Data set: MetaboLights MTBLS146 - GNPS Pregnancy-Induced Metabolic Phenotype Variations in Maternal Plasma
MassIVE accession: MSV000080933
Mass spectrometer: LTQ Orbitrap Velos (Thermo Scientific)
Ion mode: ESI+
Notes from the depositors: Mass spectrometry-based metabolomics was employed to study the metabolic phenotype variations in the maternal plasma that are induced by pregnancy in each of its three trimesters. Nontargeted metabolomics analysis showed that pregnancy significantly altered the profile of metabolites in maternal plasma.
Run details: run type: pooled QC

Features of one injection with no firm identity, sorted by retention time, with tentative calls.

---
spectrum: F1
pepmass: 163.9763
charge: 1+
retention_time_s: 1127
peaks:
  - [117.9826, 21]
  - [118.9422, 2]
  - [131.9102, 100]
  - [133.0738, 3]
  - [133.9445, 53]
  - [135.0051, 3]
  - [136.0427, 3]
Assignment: Likely inorganic or metal-containing ion. This scan alone may not settle the call.

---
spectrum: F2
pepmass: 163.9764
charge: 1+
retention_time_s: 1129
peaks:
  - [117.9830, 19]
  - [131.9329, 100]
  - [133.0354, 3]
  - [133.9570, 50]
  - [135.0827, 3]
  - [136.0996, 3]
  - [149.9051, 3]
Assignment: Likely inorganic or metal-containing ion. This scan alone may not settle the call.

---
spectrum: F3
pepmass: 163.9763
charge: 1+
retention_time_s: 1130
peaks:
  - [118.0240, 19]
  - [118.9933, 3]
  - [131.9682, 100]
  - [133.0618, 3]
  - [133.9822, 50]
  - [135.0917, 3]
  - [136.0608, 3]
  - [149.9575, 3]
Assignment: Likely inorganic or metal-containing ion. This scan alone may not settle the call.
